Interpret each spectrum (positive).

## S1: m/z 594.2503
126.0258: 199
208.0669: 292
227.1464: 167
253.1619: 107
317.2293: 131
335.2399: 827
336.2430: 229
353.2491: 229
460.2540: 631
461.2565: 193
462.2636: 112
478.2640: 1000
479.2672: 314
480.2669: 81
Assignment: Likely formula C26H43NO10S2 ([M+H]+, ion C26H44NO10S2+). Likely class: Steroids and steroid derivatives. Eluted at 4.0 min.
Assigned peaks: 353.2491: C24H33O2+; 208.0669: C7H14NO4S+

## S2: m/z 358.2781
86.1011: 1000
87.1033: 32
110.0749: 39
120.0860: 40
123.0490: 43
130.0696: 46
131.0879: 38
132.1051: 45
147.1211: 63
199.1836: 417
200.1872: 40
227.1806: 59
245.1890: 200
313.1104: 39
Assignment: Ion formula probably C20H40NO2S+. This spectrum alone may not be enough to confirm it. Much of the strong signal is not assigned to this ion. Eluted at 3.7 min.

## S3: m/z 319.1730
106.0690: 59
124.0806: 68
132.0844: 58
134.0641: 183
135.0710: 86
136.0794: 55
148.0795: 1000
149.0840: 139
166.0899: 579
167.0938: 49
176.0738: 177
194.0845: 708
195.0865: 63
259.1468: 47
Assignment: Formula candidates: C14H27N2O4S+ 0.16. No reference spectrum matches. Eluted at 4.2 min.

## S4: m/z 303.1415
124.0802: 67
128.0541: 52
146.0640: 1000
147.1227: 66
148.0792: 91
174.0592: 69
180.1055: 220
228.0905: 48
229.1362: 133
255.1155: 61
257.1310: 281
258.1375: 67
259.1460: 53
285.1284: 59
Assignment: Ion formula probably C13H23N2O4S+. A better scan would help confirm this. Eluted at 4.2 min.
Assigned peaks: 285.1284: C13H21N2O3S+; 257.1310: C12H21N2O2S+; 255.1155: C12H19N2O2S+; 229.1362: C11H21N2OS+; 180.1055: C7H18NO2S+; 174.0592: C7H12NO2S+; 148.0792: C6H14NOS+; 146.0640: C6H12NOS+; 128.0541: C6H10NS+

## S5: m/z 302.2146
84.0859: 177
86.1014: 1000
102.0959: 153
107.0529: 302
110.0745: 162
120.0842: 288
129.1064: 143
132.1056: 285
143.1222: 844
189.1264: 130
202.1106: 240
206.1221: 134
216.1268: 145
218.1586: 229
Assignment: No formula scored well. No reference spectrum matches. Eluted at 3.4 min.

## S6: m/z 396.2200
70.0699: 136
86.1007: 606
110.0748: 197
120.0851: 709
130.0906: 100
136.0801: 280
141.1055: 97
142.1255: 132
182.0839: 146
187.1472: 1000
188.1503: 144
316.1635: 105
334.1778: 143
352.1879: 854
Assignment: Ion formula probably C24H30NO4+. A better scan would help confirm this. Much of the strong signal is not assigned to this ion. Eluted at 3.0 min.

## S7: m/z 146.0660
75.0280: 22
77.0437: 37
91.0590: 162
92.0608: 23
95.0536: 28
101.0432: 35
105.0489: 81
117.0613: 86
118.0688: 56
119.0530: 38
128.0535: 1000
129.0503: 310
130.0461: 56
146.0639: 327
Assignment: Likely formula C6H11NOS ([M+H]+, ion C6H12NOS+). Eluted at 3.1 min.
Assigned peaks: 146.0639: precursor; 128.0535: C6H10NS+; 118.0688: C5H12NS+; 91.0590: C4H11S+

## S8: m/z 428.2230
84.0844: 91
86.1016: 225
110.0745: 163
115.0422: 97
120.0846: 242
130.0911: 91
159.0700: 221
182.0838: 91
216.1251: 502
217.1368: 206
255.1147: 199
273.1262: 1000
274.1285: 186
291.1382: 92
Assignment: No formula scored well. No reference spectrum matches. Eluted at 3.7 min.

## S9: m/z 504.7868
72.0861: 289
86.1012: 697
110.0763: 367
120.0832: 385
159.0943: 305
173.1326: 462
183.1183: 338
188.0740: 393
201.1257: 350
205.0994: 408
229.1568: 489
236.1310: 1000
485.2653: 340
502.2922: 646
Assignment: No formula scored well. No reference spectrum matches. Eluted at 3.7 min.

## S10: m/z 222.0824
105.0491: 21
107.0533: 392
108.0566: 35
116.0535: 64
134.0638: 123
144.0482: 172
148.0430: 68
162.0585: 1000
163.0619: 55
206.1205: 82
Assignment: Ion formula probably C8H16NO4S+. A better scan would help confirm this. Eluted at 3.4 min.
Assigned peaks: 162.0585: C6H12NO2S+; 148.0430: C5H10NO2S+; 144.0482: C6H10NOS+; 134.0638: C5H12NOS+; 116.0535: C5H10NS+; 107.0533: C4H11OS+

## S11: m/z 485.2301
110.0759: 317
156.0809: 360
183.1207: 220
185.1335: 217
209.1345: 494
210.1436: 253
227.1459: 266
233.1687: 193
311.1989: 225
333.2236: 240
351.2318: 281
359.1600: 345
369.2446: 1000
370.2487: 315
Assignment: Ion formula probably C24H38O8P+. Eluted at 4.5 min.

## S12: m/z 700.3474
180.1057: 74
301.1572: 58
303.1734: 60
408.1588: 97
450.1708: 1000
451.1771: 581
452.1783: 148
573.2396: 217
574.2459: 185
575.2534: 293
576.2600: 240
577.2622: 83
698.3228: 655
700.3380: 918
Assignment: No formula scored well. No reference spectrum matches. Eluted at 4.3 min.

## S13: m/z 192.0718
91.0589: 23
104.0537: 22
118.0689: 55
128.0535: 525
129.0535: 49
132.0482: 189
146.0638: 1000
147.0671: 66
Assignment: Likely formula C7H13NO3S ([M+H]+, ion C7H14NO3S+). A better scan would help confirm this. Eluted at 3.1 min.
Chance of each structure for C7H13NO3S [M+H]+: N-acetyl-dl-methionine, CSCCC(NC(C)=O)C(=O)O 37%; CC(=O)CNC(CCS)C(=O)O 3%; not listed 60%
Assigned peaks: 146.0638: C6H12NOS+; 132.0482: C5H10NOS+; 128.0535: C6H10NS+; 118.0689: C5H12NS+

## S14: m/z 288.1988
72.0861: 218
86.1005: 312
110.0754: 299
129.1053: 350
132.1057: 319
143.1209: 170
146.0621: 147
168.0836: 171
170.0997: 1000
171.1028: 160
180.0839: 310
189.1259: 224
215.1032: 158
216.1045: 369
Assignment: No formula scored well. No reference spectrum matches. Eluted at 3.0 min.

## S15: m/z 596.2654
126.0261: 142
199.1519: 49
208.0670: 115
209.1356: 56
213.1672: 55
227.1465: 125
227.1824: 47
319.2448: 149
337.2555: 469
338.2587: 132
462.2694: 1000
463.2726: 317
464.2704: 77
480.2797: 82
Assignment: Tentatively 3-Sulfocholyltaurine, CC(CCC(=O)NCCS(=O)(=O)O)C1CCC2C3C(O)CC4CC(OS(=O)(=O)O)CCC4(C)C3CC(O)C12C or a related isomer (C26H45NO10S2, [M+H]+). Likely class: Steroids and steroid derivatives. Eluted at 4.1 min.
Chance of each structure for C26H45NO10S2 [M+H]+: 3-Sulfocholyltaurine, CC(CCC(=O)NCCS(=O)(=O)O)C1CCC2C3C(O)CC4CC(OS(=O)(=O)O)CCC4(C)C3CC(O)C12C 40%; CC(CCC(=O)NCCS(=O)(=O)O)C1CCC2C3C(OS(=O)(=O)O)CC4CC(O)CCC4(C)C3CC(O)C12C 13%; CC(CCC(=O)NCCS(=O)(=O)O)C1CCC2C3C(OS(=O)(=O)O)C(O)C4CC(O)CCC4(C)C3CCC12C 6%; not listed 41%
Assigned peaks: 213.1672: C13H25S+; 208.0670: C7H14NO4S+; 199.1519: C12H23S+

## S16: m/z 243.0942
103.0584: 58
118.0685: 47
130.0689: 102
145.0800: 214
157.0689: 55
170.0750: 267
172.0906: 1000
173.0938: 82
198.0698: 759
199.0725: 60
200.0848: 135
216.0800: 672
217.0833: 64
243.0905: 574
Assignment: Formula candidates: C9H15N4O2S+ 0.29. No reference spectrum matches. Eluted at 3.8 min.

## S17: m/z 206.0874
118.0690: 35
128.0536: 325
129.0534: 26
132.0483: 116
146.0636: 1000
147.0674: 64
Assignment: Formula candidates: C8H16NO3S+ 0.42. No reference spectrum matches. Eluted at 3.8 min.

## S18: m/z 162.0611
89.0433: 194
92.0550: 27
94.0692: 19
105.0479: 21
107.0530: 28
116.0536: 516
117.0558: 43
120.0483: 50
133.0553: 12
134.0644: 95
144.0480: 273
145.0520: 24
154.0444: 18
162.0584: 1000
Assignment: Likely formula C6H11NO2S ([M+H]+, ion C6H12NO2S+). Eluted at 3.4 min.
Assigned peaks: 162.0584: precursor; 144.0480: C6H10NOS+; 134.0644: C5H12NOS+; 120.0483: C4H10NOS+; 116.0536: C5H10NS+; 107.0530: C4H11OS+; 89.0433: C4H9S+

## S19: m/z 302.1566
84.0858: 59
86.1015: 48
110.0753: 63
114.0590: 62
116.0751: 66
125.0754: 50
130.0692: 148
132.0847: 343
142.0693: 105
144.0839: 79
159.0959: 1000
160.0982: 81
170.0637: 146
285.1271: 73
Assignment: Formula candidates: C13H24N3O3S+ 0.20. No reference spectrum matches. Eluted at 3.2 min.

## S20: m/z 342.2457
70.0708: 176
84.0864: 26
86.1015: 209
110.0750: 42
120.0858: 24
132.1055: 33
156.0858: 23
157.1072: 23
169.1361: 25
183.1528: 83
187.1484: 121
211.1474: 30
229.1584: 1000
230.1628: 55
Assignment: Formula candidates: C22H32NO2+ 0.29. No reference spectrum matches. Eluted at 3.4 min.

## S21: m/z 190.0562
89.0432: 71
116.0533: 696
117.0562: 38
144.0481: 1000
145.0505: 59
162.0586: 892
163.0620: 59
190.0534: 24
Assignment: Likely formula C7H11NO3S ([M+H]+, ion C7H12NO3S+). Likely class: Carboxylic acids and derivatives. Eluted at 3.7 min.
Assigned peaks: 190.0534: precursor; 162.0586: C6H12NO2S+; 144.0481: C6H10NOS+; 116.0533: C5H10NS+; 89.0432: C4H9S+

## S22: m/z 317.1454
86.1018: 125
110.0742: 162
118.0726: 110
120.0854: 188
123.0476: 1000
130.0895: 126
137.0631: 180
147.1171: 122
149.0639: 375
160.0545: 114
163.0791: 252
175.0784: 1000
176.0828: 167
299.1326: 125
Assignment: Formula candidates: C16H21N4OS+ 0.34. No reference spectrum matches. Eluted at 3.2 min.

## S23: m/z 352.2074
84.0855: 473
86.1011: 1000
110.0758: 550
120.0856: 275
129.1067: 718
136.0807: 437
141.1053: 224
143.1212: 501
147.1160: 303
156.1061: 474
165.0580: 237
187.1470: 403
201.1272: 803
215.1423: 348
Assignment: No formula scored well. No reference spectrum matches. Eluted at 2.9 min.

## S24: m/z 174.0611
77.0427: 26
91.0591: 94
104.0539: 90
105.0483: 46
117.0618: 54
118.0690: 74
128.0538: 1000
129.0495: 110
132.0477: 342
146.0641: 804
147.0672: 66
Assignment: Ion formula probably C7H12NO2S+. Eluted at 3.1 min.
Chance of each structure for C7H13NO3S [M+H-H2O]+: N-acetyl-dl-methionine, CSCCC(NC(C)=O)C(=O)O 21%; not listed 79%
Assigned peaks: 146.0641: C6H12NOS+; 132.0477: C5H10NOS+; 128.0538: C6H10NS+; 118.0690: C5H12NS+; 104.0539: C4H10NS+; 91.0591: C4H11S+

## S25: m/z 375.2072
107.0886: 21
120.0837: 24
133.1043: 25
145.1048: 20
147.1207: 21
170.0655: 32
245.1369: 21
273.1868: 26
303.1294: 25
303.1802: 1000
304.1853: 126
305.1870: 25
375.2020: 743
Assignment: Ion formula probably C19H27N4O4+. A better scan would help confirm this. Eluted at 3.9 min.

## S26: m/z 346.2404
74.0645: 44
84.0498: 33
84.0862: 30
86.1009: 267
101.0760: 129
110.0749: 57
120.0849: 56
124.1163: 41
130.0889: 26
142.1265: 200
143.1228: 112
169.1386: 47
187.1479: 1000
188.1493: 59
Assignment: Ion formula probably C21H32NO3+. A better scan would help confirm this. Eluted at 3.3 min.
Assigned peaks: 187.1479: C14H19+

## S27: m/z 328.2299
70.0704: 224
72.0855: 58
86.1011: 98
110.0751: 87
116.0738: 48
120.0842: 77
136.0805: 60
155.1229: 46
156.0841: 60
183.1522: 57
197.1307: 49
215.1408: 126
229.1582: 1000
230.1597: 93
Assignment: Ion formula probably C21H30NO2+. This spectrum alone may not be enough to confirm it. Eluted at 3.1 min.
Assigned peaks: 229.1582: C16H21O+

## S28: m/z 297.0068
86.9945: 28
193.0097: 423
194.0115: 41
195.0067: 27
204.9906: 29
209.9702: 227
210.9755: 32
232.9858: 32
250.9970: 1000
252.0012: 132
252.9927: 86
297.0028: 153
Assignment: Probably not a sample metabolite as such: iron adduct ion, FeC8H17O6S+. Eluted at 3.5 min.

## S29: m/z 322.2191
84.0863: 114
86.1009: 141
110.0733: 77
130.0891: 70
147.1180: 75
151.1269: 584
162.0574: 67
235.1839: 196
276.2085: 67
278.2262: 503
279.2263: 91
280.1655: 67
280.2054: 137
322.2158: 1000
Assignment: No formula scored well. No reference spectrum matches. Eluted at 2.8 min.

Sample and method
Organism: Mus musculus
Acquired on: impact
Material: feces
Treatment: Trypanosoma cruzi infection (CL+Luc)
Infection phase: post
Extract: 50% methanol
Health: Chagas disease (infected)
Time: day 14 post-infection
Method: LC-MS C18 positive ESI, maXis Impact
Latitude and longitude as deposited: 32.84 N, 117.26 W
